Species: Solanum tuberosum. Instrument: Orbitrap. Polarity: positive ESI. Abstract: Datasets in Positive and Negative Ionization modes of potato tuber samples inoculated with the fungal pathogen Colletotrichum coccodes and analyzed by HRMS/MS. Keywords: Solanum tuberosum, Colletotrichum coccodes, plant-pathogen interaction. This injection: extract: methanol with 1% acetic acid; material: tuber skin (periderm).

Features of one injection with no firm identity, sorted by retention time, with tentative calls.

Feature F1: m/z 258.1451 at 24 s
m/z: 60.0817 | I: 0.02; m/z: 84.0451 | I: 0.13 [C4H6NO+ (loss of C7H14N2O3)]; m/z: 84.0815 | I: 0.46 [C5H10N+ (loss of C6H10N2O4)]; m/z: 86.0971 | I: 0.06 [C5H12N+ (loss of C6H8N2O4)]; m/z: 91.9628 | I: 0.02; m/z: 94.9879 | I: 0.02; m/z: 104.1075 | I: 0.33 [C5H14NO+ (loss of C6H6N2O3)]; m/z: 111.0445 | I: 0.04; m/z: 125.0002 | I: 0.04; m/z: 129.1025 | I: 1.00 [C6H13N2O+ (loss of C5H7NO3)]; m/z: 130.0500 | I: 0.07 [C5H8NO3+ (loss of C6H12N2O)]; m/z: 184.0735 | I: 0.03; m/z: 195.1122 | I: 0.02; m/z: 258.1448 | I: 0.04 [C11H20N3O4+ (precursor)]
-> Likely formula C11H19N3O4 ([M+H]+, ion C11H20N3O4+). Class: Carboxylic acids and derivatives.
Chance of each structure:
  NC(CCC(=O)NC1CCCCNC1=O)C(=O)O as [M+H]+ (in silico) (0.15)
  gamma-Glutamyllysine, NCCCCC(NC(=O)CCC(N)C(=O)O)C(=O)O as [M+H-H2O]+ (0.04)
  4-amino-5-oxo-5-[(2-oxoazepan-3-yl)amino]pentanoic acid, NC(CCC(=O)O)C(=O)NC1CCCCNC1=O as [M+H]+ (0.03)
  not listed (0.78)

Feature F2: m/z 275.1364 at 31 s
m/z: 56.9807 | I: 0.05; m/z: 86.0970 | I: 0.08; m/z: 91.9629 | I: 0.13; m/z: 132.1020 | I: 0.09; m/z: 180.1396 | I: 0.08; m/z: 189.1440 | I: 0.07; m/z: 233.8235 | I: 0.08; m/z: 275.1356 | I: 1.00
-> Composition C13H20N2NaO3+; not identified further. Another ion of the same compound would help confirm this.

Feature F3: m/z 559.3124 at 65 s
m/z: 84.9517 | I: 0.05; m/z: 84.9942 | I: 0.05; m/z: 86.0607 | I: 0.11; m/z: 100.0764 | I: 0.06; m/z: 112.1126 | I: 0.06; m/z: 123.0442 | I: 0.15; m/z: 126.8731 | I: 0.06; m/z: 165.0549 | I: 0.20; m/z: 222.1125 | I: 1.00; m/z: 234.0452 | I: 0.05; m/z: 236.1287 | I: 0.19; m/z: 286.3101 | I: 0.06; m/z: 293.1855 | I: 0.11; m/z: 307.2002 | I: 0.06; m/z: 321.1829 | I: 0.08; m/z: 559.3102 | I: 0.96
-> Fragments with one fitting formula: 112.1126 C7H14N+, 100.0764 C5H10NO+, 86.0607 C4H8NO+.

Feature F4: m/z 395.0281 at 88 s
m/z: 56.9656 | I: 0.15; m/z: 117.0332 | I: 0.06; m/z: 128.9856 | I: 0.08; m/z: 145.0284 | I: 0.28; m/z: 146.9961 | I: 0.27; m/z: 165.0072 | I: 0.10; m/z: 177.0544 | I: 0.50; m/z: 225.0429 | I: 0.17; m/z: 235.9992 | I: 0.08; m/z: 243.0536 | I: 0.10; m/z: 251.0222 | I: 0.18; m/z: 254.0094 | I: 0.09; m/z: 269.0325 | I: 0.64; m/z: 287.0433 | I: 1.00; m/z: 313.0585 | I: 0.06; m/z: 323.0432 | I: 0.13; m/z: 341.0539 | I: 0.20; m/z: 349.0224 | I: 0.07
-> Tentative formulas, best first: C17H16ClN2O3S2+, score 0.11; C16H12ClN2O8+, score 0.10.

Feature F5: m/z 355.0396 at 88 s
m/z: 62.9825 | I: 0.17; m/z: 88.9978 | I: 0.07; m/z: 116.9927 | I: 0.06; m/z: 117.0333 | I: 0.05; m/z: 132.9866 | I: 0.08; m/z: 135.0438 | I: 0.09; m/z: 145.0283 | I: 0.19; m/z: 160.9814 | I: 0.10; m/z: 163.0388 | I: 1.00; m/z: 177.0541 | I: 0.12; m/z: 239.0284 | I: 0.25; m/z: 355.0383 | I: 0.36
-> Tentative formulas, best first: C12H16N2NaO5S2+, score 0.11.

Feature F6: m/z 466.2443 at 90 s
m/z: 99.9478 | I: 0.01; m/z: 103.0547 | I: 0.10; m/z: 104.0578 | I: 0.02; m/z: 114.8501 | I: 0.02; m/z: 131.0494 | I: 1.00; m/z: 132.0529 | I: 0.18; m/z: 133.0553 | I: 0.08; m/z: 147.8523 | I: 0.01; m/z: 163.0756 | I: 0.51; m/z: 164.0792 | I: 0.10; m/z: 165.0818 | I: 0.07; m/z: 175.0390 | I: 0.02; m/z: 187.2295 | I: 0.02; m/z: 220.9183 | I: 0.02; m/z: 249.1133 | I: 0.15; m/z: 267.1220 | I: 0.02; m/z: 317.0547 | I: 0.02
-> Fragments with one fitting formula: 103.0547 C8H7+.

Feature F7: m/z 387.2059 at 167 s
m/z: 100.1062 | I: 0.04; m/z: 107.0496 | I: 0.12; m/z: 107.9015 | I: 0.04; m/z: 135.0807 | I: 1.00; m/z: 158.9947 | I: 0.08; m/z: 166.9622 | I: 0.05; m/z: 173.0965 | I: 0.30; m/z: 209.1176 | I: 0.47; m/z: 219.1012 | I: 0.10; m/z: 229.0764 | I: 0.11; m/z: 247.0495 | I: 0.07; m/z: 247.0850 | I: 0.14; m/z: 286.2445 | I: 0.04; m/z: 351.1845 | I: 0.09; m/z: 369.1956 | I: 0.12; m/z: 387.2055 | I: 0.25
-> Precursor loses H2O to 369.1956. Fragments with one fitting formula: 107.0496 C7H7O+. Tentative formulas, best first: C17H31N4O4S+, score 0.16.

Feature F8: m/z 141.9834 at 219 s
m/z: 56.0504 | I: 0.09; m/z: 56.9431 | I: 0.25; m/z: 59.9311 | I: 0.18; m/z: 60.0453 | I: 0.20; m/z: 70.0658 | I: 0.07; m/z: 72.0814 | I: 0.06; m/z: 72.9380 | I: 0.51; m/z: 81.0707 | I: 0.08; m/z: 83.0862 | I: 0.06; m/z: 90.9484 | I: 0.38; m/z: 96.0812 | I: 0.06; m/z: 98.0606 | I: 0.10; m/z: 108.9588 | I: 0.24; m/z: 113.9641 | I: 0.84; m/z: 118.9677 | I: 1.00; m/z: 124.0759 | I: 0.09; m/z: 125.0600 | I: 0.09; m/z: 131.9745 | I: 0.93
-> Likely chromium adduct ion: CrC2H6N2O2+.
